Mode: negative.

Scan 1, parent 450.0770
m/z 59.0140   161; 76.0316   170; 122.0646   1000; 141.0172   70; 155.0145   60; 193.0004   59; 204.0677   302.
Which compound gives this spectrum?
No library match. Ranked ion formulas (unconfirmed): C25H15F3NO2S- (100% of fragment height). Eluted at 9.3 min. CE 77.

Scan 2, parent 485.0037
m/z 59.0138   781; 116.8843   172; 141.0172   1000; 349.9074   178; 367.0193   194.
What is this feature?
Reads as salt cluster ion (C10H18O14PNa4-). Confidence 0.57. Eluted at 9.3 min. CE 77.

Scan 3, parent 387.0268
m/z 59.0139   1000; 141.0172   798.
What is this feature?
Reads as salt cluster ion (C10H15O10Na4-). Confidence 0.95. Eluted at 9.3 min. CE 77.

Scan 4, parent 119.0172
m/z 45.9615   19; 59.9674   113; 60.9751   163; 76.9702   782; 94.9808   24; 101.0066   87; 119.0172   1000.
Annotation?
Best ion formula, uncertain: C4H7O2S-. Class: Sulfonyls. Confidence 0.51. Eluted at 9.3 min. CE 77.
Fragment ions: 119.0172 = C4H7O2S- (precursor); 101.0066 = C4H5OS- (loss of H2O); 76.9702 = CHO2S- (loss of C3H6); 60.9751 = CHOS- (loss of C3H6O)

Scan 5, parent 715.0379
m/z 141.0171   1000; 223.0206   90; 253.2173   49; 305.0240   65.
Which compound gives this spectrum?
Reads as salt cluster ion (C18H27O18Na8-). Confidence 0.65. Eluted at 9.3 min. CE 77.

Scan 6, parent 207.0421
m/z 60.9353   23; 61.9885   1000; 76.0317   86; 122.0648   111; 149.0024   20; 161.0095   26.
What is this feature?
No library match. Ranked ion formulas (unconfirmed): C9H7N2O4- (58% of fragment height). Eluted at 9.3 min. CE 77.

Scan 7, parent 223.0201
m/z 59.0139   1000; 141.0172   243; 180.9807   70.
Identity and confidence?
Reads as salt cluster ion (C6H9O6Na2-). Confidence 0.97. Eluted at 9.3 min. CE 77.

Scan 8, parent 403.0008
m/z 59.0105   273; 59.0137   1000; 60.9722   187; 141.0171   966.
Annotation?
Reads as salt cluster ion (C8H15O12PNa3-). Confidence 0.96. Eluted at 9.3 min. CE 77.

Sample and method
Organism or sample type: Escherichia coli
MS platform: Thermo Orbitrap Exploris 240
Time: 4 h
Strain: clinical isolate
Material: bacterial cell pellet
Dose: 4x MIC
Project: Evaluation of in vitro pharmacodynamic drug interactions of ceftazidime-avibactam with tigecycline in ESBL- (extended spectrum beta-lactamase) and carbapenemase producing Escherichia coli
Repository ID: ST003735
